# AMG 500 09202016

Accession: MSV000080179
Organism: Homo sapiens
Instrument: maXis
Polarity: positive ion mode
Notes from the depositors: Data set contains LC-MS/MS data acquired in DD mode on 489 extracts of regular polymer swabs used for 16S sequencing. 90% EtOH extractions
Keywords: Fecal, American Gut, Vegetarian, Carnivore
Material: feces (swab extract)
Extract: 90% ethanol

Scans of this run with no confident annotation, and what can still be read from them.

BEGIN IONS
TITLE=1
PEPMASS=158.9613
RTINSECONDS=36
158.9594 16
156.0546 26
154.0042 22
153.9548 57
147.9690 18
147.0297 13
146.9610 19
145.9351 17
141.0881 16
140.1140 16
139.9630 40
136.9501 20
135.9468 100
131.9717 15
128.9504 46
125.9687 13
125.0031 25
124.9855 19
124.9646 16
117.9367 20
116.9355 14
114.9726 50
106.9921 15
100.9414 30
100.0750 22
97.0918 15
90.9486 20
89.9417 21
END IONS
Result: Likely inorganic or metal-containing ion.

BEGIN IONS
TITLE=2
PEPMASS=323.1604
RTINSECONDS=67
323.1628 4 precursor
320.1947 4
306.1326 4 C16H20NO5+ (NH3 lost)
299.0810 8
296.9419 4
276.0478 4
262.1666 7
249.0175 4
245.0617 4
222.9908 7
222.7872 6
217.0734 5
182.0812 71 C9H12NO3+
174.0658 6
165.0814 7
165.0492 4
164.0711 100 C9H10NO2+
157.1066 6
145.9903 6
137.0771 7
136.0767 73
129.0703 5 C10H9+
124.0754 11 C7H10NO+
119.0806 6 C4H11N2O2+
108.0450 4 C6H6NO+
95.0856 4 C7H11+
83.0875 5
81.0575 5
END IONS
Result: Ion C16H23N2O5+, likely [M+H]+ of C16H22N2O5; structure open.

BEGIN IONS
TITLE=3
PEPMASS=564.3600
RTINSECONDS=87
564.3599 24 precursor
548.3489 11
547.3337 100 C24H51O13+ (NH3 lost)
540.7531 9
503.2990 25
486.2910 9 C21H44NO11+ (C3H10O2 lost)
465.9452 7
382.8643 7
367.1931 13
364.2179 11
355.0570 10
353.2130 13
339.2259 8
335.1554 7
333.7988 13
297.1364 9
281.1595 9 C12H25O7+
265.1519 9
245.0887 9
227.9603 10
221.1404 12 C13H19NO2+•
219.1173 8 C17H15+
218.0639 8
190.0442 10
177.1111 71 C8H17O4+
133.0857 57 C6H13O3+
113.0585 8
89.0601 48 C4H9O2+
END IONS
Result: [M+NH4]+ of C24H50O13, probably dodecaethylene glycol, OCCOCCOCCOCCOCCOCCOCCOCCOCCOCCOCCOCCO. Likely class: Organooxygen compounds.
Candidates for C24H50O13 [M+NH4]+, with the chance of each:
dodecaethylene glycol, OCCOCCOCCOCCOCCOCCOCCOCCOCCOCCOCCOCCO: 0.83
not listed: 0.17

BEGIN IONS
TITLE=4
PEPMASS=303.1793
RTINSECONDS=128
301.1151 6
296.1383 9
285.1775 8
276.1131 6
270.1874 8
254.8955 6
249.1848 9
244.0995 10
239.1567 9
231.1294 9
221.1533 60 C14H21O2+ (CH6O4 lost)
205.1564 6
203.1434 100 C14H19O+
190.1351 13 C13H18O+•
189.1289 7
177.1680 6
165.0924 6
163.1120 10 C11H15O+
161.1315 9 C12H17+
159.1171 53 C12H15+
146.1046 6
144.0879 6
133.0619 7
121.0991 20
119.0846 37 C9H11+
117.0743 10
115.0748 85 C6H11O2+
113.0971 7
END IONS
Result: Ion C15H27O6+, likely [M+H]+ of C15H26O6; structure open. Likely class: Prenol lipids.

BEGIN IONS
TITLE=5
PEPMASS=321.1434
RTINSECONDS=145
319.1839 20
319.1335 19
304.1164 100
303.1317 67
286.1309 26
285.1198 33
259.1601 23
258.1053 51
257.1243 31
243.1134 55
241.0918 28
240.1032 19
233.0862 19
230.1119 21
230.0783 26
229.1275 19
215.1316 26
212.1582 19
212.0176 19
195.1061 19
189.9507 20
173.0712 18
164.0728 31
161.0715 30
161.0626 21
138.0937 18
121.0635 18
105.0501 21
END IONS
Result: The ion is C16H21N2O5+. This scan alone may not settle the call.

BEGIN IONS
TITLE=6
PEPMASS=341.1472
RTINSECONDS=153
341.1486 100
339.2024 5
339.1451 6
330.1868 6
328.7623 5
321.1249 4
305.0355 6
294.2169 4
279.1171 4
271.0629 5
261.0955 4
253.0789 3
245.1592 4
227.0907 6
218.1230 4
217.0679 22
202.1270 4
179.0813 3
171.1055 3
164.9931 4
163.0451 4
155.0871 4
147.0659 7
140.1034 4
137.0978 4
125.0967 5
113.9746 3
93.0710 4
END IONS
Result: The ion is C17H22N2NaO4+. Another ion of the same compound would help confirm this.

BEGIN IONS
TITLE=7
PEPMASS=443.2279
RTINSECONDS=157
443.2284 100 precursor
441.2135 8
425.2130 2
384.1800 3 C22H26NO5+ (CH5N3 lost)
383.1953 2 C22H27N2O4+ (CH4N2O lost)
299.0993 3
285.1087 4
267.0998 6
260.1338 2
253.0911 3
249.0888 2
239.1040 2
226.0915 5
225.0907 39 C15H13O2+
208.0846 2
207.0829 9
182.0733 2
181.0625 2
179.0856 3 C14H11+
157.1067 2
147.0443 3 C9H7O2+
133.0853 3
131.1286 8 C5H15N4+
131.0483 5 C9H7O+
114.1017 9 C5H12N3+
107.0476 2
97.0769 2 C5H9N2+
89.0574 3
END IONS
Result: Ion C23H31N4O5+, likely [M+H]+ of C23H30N4O5; structure open. This scan alone may not settle the call.

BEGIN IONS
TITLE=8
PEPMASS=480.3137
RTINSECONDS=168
480.3152 66 precursor
478.2983 9
463.2635 5
461.3310 4
427.2578 3
401.3532 5
400.3569 20 C27H46NO+ (SO3 lost)
383.3470 41
382.3478 100 C27H44N+ (H2O4S lost)
380.3305 9 C27H42N+ (H4O4S lost)
328.2951 3
287.1978 3
235.1089 4
214.1429 3
206.1113 3
199.1096 3
156.0970 3
151.0697 4
149.1027 3
148.0802 3
133.0896 5
126.0917 3
123.0793 3
121.1061 3
117.0668 3
115.0543 4
99.0458 4
89.0578 6
END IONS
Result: Ion C27H46NO4S+, likely [M+H]+ of C27H45NO4S; structure open. Likely class: Steroids and steroid derivatives.

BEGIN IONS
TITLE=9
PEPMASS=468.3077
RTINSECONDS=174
468.3083 100 precursor
466.2907 5
465.2804 5
429.3259 3
423.3052 3
422.3046 6
333.2010 2 C15H29N2O6+
302.1548 3
301.1533 8
294.1104 4 C15H18O6+•
231.1369 3 C15H19O2+
208.1138 3
198.1119 2 C10H16NO3+
182.0980 2
173.0231 3
156.0757 11 C6H10N3O2+
155.0859 2 C12H11+
147.1146 2
135.1185 3
133.1012 2 C10H13+
133.0842 5
125.0969 2 C8H13O+
110.0713 25 C5H8N3+
107.0482 2 C7H7O+
95.0617 2
93.0697 3 C7H9+
89.0589 4
81.0701 3 C6H9+
END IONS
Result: Tentative composition C24H42N3O6+. This scan alone may not settle the call.

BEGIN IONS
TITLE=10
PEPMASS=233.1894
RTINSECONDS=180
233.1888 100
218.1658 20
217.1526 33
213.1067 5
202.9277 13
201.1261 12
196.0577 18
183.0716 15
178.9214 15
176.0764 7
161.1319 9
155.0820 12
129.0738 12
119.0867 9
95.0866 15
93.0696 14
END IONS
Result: Tentative composition C16H25O+. This scan alone may not settle the call.

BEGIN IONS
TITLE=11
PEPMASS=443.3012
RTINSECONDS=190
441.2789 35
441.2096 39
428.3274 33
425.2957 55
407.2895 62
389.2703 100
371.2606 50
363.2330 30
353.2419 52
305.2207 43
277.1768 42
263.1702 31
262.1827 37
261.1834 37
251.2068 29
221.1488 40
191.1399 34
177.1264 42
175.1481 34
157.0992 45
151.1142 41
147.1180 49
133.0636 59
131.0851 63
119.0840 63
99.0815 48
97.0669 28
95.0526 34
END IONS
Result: Tentative composition C25H39N4O3+.

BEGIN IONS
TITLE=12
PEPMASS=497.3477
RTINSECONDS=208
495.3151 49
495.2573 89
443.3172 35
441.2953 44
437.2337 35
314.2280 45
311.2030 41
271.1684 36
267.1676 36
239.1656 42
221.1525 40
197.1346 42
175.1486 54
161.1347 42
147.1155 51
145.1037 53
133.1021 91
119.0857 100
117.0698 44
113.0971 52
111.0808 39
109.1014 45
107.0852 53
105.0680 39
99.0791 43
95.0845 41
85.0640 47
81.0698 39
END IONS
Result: Tentative composition C28H49O7+. This scan alone may not settle the call.

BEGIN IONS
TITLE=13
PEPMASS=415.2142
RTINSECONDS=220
397.3065 12
379.2937 5
372.1476 5
354.2259 7
341.2907 5
295.1862 5
243.1632 5 C13H24ClN2+
230.1996 7
197.1324 6 C15H17+
195.1351 5
193.1570 7
183.0686 6 C9H12ClN2+
175.1482 15 C13H19+
149.1308 7
147.0541 5 C8H7N2O+
135.0797 9 C9H11O+
133.1085 6
133.0655 7 C9H9O+
131.0497 5 C9H7O+
121.0938 6
119.0856 100 C9H11+
117.0711 12
115.0543 9 C9H7+
110.0756 5
109.0653 5 C7H9O+
107.0859 5 C8H11+
91.0559 8
85.0232 5
END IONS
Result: Tentative composition C24H32ClN2O2+.

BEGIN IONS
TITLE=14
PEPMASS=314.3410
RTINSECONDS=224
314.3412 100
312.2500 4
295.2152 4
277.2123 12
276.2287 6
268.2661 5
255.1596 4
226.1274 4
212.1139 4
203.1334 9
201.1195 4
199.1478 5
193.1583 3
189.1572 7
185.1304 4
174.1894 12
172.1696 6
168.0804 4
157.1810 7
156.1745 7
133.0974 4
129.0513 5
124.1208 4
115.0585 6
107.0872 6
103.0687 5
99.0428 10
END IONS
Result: Fragments with one fitting formula: 172.1696 C10H22NO+, 156.1745 C10H22N+.

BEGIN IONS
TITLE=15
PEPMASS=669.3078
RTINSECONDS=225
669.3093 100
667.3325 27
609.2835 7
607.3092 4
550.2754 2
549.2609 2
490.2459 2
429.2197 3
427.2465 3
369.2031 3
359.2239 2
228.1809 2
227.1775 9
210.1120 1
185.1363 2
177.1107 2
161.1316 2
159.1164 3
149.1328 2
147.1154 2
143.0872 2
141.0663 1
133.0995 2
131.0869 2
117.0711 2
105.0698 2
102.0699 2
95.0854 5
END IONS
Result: Tentative composition C31H50NaO14+. This scan alone may not settle the call.

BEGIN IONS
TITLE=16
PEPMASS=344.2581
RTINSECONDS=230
344.2583 100 precursor
342.2798 4
342.2304 4
302.9954 4
290.2556 4
260.1639 42 C16H22NO2+ (C6H12 lost)
258.1758 5
245.1698 3
232.1392 5
230.1575 6
223.1692 5 C14H23O2+
218.1178 4 C13H16NO2+
216.1389 12 C14H18NO+
214.1216 5 C14H16NO+
210.0957 3
206.1173 16 C12H16NO2+
201.1140 6 C13H15NO+•
181.1619 3
174.0906 12 C11H12NO+
174.0382 5
162.0949 5
158.1090 3
154.9374 4
148.0768 6
145.0879 6 C10H11N+•
136.0800 4
131.0342 4
111.1194 4
END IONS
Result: Tentative composition C22H34NO2+.

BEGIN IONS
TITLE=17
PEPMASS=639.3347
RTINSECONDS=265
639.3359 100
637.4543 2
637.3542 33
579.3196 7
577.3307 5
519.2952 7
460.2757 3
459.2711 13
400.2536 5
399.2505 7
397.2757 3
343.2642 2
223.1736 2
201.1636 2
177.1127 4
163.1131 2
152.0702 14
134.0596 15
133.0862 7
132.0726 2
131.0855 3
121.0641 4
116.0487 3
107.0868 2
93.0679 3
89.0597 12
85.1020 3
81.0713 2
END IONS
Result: Precursor loses C6H12O6 to 459.2711. Fragments with one fitting formula: 133.0862 C6H13O3+, 131.0855 C10H11+, 116.0487 C8H6N+, 89.0597 C4H9O2+. Possible markers: 133.0862 (polyethylene glycol unit), 89.0597 (polyethylene glycol unit).

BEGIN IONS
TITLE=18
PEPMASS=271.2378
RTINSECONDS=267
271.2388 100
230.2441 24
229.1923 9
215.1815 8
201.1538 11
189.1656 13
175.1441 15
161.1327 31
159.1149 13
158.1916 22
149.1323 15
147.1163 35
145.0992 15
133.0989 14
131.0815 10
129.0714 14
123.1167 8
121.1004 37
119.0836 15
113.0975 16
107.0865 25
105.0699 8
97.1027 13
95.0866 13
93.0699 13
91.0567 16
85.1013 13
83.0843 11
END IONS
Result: Tentative composition C15H31N2O2+. This spectrum alone may not be enough to confirm it.

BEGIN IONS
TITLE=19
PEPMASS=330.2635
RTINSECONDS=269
313.2531 17
313.1817 8
312.2520 82 C18H34NO3+ (H2O lost)
282.2776 17
254.2772 7
237.2163 34
219.2093 12 C16H27+
193.1972 18
149.1333 8
136.1214 6
135.1183 13
133.1030 6
128.9466 8
127.1459 7
125.0910 7
123.1170 12 C9H15+
121.0992 7
121.0852 7 C5H13O3+
113.0480 7
111.1190 11
109.1001 13 C8H13+
107.0843 12
97.1008 22 C7H13+
95.0845 14 C7H11+
81.0705 11 C6H9+
80.0596 8
79.0537 13 C6H7+
76.0398 100 C2H6NO2+
END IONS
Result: [M+H]+ of C18H35NO4; probably 3-hydroxyhexadecanoyl glycine, CCCCCCCCCCCCCC(O)CC(=O)NCC(=O)O or a near isomer. Likely class: Carboxylic acids and derivatives.
Candidates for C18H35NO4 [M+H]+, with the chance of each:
3-hydroxyhexadecanoyl glycine, CCCCCCCCCCCCCC(O)CC(=O)NCC(=O)O: 0.77
not listed: 0.23
